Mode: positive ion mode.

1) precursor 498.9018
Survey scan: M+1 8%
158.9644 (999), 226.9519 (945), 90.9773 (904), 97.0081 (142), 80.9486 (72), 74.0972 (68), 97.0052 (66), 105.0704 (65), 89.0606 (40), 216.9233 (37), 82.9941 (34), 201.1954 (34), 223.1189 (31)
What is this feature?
Reads as salt cluster ion (C7H3O10F6Na6+). Estimated probability 0.96. Elutes at 5.9 min. CE 27.5.

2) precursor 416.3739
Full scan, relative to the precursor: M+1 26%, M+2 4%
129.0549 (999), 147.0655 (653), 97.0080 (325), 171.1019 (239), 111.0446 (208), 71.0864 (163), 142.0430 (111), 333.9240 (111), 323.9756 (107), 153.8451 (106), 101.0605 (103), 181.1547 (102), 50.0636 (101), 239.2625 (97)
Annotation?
Likely formula C24H46O4 ([M+NH4]+, ion C24H50NO4+). Likely class: Fatty Acyls. Estimated probability 0.79. Elutes at 5.8 min. CE 27.5.
Peak formulas, by exact mass: 171.1019 C9H15O3+; 147.0655 C6H11O4+; 129.0549 C6H9O3+; 111.0446 C6H7O2+; 101.0605 C5H9O2+; 71.0864 C5H11+
Ranked candidates for C24H46O4 [M+NH4]+: 18% 1-O-pentadecyl 6-O-propan-2-yl hexanedioate, CCCCCCCCCCCCCCCOC(=O)CCCCC(=O)OC(C)C; 3% bis(2-ethylheptyl) hexanedioate, CCCCCC(CC)COC(=O)CCCCC(=O)OCC(CC)CCCCC (in silico); 79% not listed

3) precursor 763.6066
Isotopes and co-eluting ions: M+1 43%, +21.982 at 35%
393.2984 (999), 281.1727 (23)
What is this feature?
The ion is C44H84NaO8+. Likely class: Fatty Acyls. Estimated probability 0.98. Elutes at 5.8 min. CE 27.5.
Peak formulas, by exact mass: 393.2984 C22H42NaO4+

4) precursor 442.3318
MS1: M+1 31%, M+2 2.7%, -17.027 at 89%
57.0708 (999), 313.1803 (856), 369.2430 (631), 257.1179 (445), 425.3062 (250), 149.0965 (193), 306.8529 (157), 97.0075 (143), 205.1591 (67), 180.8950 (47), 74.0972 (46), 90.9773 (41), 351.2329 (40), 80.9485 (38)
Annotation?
Likely formula C28H40O3 ([M+NH4]+, ion C28H44NO3+). Estimated probability 0.87. Elutes at 5.8 min. CE 27.5.
Peak formulas, by exact mass: 425.3062 C28H41O3+ loss of NH3; 369.2430 C24H33O3+ loss of C4H11N; 313.1803 C20H25O3+; 257.1179 C16H17O3+; 205.1591 C14H21O+; 149.0965 C10H13O+; 57.0708 C4H9+

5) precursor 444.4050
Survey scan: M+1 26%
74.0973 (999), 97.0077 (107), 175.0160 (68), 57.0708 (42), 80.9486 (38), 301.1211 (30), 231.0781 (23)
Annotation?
Candidate ion formulas, none certain: C26H54NO4+, score 0.34. Fragments with one fitting formula: 74.0973 C4H12N+. Elutes at 5.8 min. CE 27.5.

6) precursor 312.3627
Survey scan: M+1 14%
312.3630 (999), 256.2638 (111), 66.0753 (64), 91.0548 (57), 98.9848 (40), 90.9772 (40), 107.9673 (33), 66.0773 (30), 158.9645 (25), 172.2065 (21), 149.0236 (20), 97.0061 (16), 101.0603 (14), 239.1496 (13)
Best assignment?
Fragments with one fitting formula: 172.2065 C11H26N+, 101.0603 C5H9O2+, 91.0548 C7H7+. Commonly read as 91.0548 (benzyl or tropylium), though other structures fit. Elutes at 5.9 min. CE 27.5.

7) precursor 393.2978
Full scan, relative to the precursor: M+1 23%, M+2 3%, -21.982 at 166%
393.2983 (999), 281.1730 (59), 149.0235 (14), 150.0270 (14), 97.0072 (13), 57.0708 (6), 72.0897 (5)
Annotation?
[M+Na]+ of C22H42O4, probably Di(2-ethylhexyl) adipate, CCCCC(CC)COC(=O)CCCCC(=O)OCC(CC)CCCC. Likely class: Fatty Acyls. Estimated probability 0.71. Elutes at 5.8 min. CE 27.5.
Peak formulas, by exact mass: 393.2983 C22H42NaO4+ (precursor); 281.1730 C14H26NaO4+; 57.0708 C4H9+ from *CCCC
Ranked candidates for C22H42O4 [M+Na]+: 71% Di(2-ethylhexyl) adipate, CCCCC(CC)COC(=O)CCCCC(=O)OCC(CC)CCCC; 7% Dioctyl adipate, CCCCCCCCOC(=O)CCCCC(=O)OCCCCCCCC; 5% bis(6-methylheptyl) hexanedioate, CC(C)CCCCCOC(=O)CCCCC(=O)OCCCCCC(C)C; 17% not listed

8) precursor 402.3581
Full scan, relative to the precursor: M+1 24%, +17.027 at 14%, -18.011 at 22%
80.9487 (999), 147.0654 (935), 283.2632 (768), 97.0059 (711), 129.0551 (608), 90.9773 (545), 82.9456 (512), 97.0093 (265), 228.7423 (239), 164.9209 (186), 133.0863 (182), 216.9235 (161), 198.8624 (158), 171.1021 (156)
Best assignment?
Tentative composition C23H48NO4+. Some main peaks are unassigned, so the spectrum may be mixed. Elutes at 5.8 min. CE 27.5.

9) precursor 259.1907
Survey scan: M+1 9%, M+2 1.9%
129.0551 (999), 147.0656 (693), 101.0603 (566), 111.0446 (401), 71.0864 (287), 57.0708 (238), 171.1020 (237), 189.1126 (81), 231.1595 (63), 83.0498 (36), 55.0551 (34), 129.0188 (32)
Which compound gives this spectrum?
[M+H]+ of C14H26O4; probably Mono(2-ethylhexyl) adipate, CCCCC(CC)COC(=O)CCCCC(=O)O or a near isomer. Likely class: Fatty Acyls. Estimated probability 0.82. Elutes at 5.8 min. CE 27.5.
Peak formulas, by exact mass: 231.1595 C12H23O4+ loss of C2H4; 189.1126 C9H17O4+ loss of C5H10; 171.1020 C9H15O3+ loss of C5H12O; 147.0656 C6H11O4+; 129.0551 C6H9O3+; 111.0446 C6H7O2+; 101.0603 C5H9O2+; 71.0864 C5H11+; 57.0708 C4H9+
Ranked candidates for C14H26O4 [M+H]+: 40% Mono(2-ethylhexyl) adipate, CCCCC(CC)COC(=O)CCCCC(=O)O; 4% Diisobutyl adipate, CC(C)COC(=O)CCCCC(=O)OCC(C)C; 56% not listed

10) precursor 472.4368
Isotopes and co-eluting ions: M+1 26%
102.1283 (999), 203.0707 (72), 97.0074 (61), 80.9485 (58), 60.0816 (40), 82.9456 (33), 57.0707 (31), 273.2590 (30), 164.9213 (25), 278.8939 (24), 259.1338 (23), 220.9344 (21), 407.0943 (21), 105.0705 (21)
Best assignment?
Candidate ion formulas, none certain: C28H58NO4+, score 0.64. Fragments with one fitting formula: 102.1283 C6H16N+. Elutes at 5.8 min. CE 27.5.

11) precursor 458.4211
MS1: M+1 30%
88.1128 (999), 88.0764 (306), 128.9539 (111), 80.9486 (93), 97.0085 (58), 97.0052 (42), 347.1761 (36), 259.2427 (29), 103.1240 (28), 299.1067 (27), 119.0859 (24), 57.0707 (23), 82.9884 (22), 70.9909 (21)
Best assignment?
Candidate ion formulas, none certain: C27H56NO4+, score 0.89. If C27H56NO4+: assigned ions: 88.1128 C5H14N+, 88.0764 C4H10NO+. Elutes at 5.8 min. CE 27.5.

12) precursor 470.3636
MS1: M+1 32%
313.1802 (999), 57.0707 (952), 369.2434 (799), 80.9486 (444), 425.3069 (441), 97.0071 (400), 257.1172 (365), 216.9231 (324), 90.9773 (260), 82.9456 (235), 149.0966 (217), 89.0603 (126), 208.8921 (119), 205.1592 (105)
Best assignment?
Tentative composition C30H48NO3+. Estimated probability 0.65. Elutes at 5.8 min. CE 27.5.
Peak formulas, by exact mass: 425.3069 C28H41O3+ loss of C2H7N; 369.2434 C24H33O3+; 313.1802 C20H25O3+; 205.1592 C14H21O+; 149.0966 C10H13O+; 57.0707 C4H9+

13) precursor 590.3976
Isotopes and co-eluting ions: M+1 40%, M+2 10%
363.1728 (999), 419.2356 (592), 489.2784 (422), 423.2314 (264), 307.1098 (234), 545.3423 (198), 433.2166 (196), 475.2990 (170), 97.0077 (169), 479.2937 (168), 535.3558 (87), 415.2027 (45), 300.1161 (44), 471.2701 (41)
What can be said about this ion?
Candidate ion formulas, none certain: C34H57NO5P+, score 0.41. Losses from the precursor: C2H7N to 545.3423. Elutes at 5.8 min. CE 27.5.

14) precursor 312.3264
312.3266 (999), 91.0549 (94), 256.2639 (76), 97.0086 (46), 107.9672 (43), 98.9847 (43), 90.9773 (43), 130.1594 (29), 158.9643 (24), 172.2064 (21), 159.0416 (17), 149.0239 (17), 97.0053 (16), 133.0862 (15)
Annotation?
Tentative composition C20H42NO+. The spectrum may be mixed. Elutes at 5.9 min. CE 27.5.

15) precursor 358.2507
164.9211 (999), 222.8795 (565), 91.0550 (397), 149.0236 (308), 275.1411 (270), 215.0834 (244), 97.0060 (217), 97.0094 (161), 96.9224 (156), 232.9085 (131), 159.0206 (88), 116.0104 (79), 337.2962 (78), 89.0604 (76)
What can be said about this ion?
Fragments with one fitting formula: 149.0236 C8H5O3+, 91.0550 C7H7+, 89.0604 C4H9O2+. Commonly read as 149.0236 (phthalate), 91.0550 (benzyl or tropylium), though other structures fit. The spectrum may be mixed. Elutes at 5.8 min. CE 27.5.

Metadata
Source: Homo sapiens
MS platform: Thermo Q Exactive Orbitrap
Material: Adipocyte spheroids
Time: day 6
Method: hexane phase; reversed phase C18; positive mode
Extract: hexane phase
Strain: TERT-hWA
Treatment: adipogenic differentiation cocktail
Title: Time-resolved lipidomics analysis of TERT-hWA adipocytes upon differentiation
